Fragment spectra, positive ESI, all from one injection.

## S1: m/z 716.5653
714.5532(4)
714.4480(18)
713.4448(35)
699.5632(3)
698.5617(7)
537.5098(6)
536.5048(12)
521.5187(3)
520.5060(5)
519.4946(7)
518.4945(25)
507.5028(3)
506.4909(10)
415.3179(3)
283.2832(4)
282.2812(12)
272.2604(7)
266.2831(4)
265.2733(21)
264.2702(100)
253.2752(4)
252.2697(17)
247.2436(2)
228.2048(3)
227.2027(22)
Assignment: Probably HexCer 34:1;O3, C40H77NO9, as [M+H]+. Estimated probability 0.84. Retention 570 s.

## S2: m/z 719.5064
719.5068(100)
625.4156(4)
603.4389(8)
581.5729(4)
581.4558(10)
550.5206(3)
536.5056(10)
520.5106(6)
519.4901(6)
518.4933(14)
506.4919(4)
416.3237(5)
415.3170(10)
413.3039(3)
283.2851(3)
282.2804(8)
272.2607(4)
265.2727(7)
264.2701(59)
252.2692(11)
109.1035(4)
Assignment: Ion formula probably C40H72NaO9+. Another ion of the same compound would help confirm this. Retention 572 s.

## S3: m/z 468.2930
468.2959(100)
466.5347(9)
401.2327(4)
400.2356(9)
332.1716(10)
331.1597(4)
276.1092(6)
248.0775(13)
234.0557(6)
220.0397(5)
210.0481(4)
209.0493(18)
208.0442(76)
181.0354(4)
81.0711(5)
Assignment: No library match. Tentative formulas, best first: C23H43NNaO7+ (score 0.15, explains 89%). Fragments with one fitting formula: 81.0711 C6H9+. Retention 577 s.

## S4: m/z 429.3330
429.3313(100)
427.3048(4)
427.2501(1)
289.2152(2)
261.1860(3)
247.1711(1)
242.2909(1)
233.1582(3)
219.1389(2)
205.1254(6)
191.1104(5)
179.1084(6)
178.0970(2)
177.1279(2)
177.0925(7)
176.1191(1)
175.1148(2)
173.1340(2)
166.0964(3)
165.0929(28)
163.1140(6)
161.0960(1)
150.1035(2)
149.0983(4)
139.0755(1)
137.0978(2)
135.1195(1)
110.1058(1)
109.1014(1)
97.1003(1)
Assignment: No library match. No confident formula. Fragments with one fitting formula: 149.0983 C10H13O+, 135.1195 C10H15+. Retention 583 s.

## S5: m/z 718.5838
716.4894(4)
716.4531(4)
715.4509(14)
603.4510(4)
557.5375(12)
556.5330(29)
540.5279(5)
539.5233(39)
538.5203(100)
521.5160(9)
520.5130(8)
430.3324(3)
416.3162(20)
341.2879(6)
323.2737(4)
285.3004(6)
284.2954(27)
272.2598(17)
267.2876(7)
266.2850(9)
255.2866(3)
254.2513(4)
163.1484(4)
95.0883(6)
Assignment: A weak lead: HexCer 34:0;O3, C40H79NO9, [M+H]+. Estimated probability 0.55. Retention 583 s.

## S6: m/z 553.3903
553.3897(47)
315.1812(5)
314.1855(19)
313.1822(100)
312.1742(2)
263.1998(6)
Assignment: Ion C30H58NaO5S+, likely [M+Na]+ of C30H58O5S; structure open. Estimated probability 0.71. Retention 589 s.
Candidates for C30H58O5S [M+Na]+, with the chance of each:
0.37 Didodecyl 3,3'-sulphinylbispropionate, CCCCCCCCCCCCOC(=O)CC[S+]([O-])CCC(=O)OCCCCCCCCCCCC
0.63 something else

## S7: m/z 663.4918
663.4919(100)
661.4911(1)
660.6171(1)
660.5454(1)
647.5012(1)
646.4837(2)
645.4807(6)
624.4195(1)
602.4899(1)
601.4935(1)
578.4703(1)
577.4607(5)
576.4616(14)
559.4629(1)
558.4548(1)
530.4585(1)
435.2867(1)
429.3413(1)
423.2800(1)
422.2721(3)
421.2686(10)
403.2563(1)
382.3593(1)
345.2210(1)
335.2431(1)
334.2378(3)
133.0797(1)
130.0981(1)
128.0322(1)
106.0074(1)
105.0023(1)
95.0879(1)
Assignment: Tentatively Topostin D (D640), CCCCCCCCCCCCCC(CC(=O)NCC(=O)NC(CO)C(=O)O)OC(=O)CCCCCCCCCCCC(C)C or a related isomer (C36H68N2O7, [M+Na]+). Estimated probability 0.52. Retention 590 s.
Candidates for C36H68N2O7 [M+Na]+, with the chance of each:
0.30 CC(C)CCCCCCCCCCCC(=O)OC(CCCCCCCCCCC(C)C)CC(=O)NCC(=O)NC(CO)C(=O)O
0.11 Topostin D (D640), CCCCCCCCCCCCCC(CC(=O)NCC(=O)NC(CO)C(=O)O)OC(=O)CCCCCCCCCCCC(C)C
0.04 NAGlySer 15:0/16:0, CCCCCCCCCCCCCCC(=O)OC(CCCCCCCC)CCCCCCC(=O)NCC(=O)NC(CO)C(=O)O
0.03 CC(C)CCCCCCCCCCCC(CC(=O)NCC(=O)NC(CO)C(=O)O)OC(=O)CCCCCCCCCCC(C)C (in silico)
0.52 something else

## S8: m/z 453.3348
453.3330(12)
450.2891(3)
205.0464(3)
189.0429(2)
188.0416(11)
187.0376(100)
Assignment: Ion formula probably C28H46NaO3+. Estimated probability 0.58. Retention 591 s.
Candidates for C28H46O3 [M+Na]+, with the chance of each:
0.11 Cc1c(O)cc2c(c1C=O)OC(C)(CCCC(C)CCCC(C)CCCC(C)C)CC2
0.10 Cc1cc(O)c(C=O)c2c1OC(C)(CCCC(C)CCCC(C)CCCC(C)C)CC2
0.06 CC(=O)c1c(O)ccc2c1OC(C)(CCCC(C)CCCC(C)CCCC(C)C)CC2
0.04 CC(=O)c1cc2c(cc1O)OC(C)(CCCC(C)CCCC(C)CCCC(C)C)CC2
0.69 something else

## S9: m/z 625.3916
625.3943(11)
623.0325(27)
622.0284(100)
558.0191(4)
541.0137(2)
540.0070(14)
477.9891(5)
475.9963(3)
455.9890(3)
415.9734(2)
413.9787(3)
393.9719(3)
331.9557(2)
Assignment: Composition C32H58NaO10+; not identified further. Another ion of the same compound would help confirm this. Much of the strong signal is not assigned to this ion. Retention 595 s.

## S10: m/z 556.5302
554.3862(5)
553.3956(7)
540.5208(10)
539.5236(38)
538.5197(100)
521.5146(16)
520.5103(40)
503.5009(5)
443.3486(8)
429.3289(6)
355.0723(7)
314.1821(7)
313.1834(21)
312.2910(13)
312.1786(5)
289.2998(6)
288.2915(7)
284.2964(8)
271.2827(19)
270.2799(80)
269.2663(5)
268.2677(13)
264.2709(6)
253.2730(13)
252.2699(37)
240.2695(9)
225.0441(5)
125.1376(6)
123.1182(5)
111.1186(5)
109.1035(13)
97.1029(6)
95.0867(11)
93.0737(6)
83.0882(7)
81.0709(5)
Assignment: Composition C34H70NO4+; not identified further. Estimated probability 1.00. Retention 599 s.

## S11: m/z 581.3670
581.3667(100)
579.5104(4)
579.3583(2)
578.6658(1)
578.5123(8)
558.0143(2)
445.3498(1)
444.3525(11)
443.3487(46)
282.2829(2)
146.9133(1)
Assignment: Ion formula probably C30H54NaO9+. Another ion of the same compound would help confirm this. Retention 600 s.

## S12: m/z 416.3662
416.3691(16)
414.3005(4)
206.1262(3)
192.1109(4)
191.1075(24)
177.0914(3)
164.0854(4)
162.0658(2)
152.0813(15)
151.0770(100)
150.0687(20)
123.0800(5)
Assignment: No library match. Tentative formulas, best first: C24H51NO2P+ (score 0.10, explains 64%). Retention 603 s.

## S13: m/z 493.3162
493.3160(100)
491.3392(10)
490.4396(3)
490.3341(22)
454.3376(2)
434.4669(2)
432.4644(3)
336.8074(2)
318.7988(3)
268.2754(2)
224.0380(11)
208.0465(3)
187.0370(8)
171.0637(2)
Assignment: Ion formula probably C26H46NaO7+. Another ion of the same compound would help confirm this. Retention 607 s.

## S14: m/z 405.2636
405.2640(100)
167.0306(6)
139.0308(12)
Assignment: Ion formula probably C22H38NaO5+. Another ion of the same compound would help confirm this. Retention 619 s.

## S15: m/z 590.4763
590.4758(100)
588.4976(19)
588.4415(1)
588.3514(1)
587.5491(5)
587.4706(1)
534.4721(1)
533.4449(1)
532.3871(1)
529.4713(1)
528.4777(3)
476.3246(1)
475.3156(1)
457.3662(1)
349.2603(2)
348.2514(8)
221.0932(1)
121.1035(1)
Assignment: Ion formula probably C34H65NNaO5+. This scan alone may not settle the call. Retention 622 s.

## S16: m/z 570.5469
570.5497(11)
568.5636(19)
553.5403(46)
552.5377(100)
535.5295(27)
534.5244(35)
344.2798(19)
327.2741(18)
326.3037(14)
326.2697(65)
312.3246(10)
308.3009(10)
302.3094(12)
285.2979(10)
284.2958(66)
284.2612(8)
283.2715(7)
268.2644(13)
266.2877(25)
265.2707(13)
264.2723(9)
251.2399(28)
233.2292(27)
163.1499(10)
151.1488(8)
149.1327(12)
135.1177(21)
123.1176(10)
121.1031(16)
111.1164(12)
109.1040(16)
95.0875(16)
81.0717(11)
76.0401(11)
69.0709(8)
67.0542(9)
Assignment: Ion C35H72NO4+, likely [M+H]+ of C35H71NO4; structure open. Class: Sphingolipids. Estimated probability 0.95. Retention 622 s.

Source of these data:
Sample origin: Homo sapiens
MS platform: maXis
Preparation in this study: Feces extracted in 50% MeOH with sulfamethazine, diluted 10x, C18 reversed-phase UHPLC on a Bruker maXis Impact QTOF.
Method: C18 RP-UHPLC, Bruker maXis Impact
Material: feces
Treatment: no buffer
Clinical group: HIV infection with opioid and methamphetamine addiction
Extract: 50% methanol
Project: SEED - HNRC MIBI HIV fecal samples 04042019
Keywords: CMI, SEED, HIV, fecal, Human
Repository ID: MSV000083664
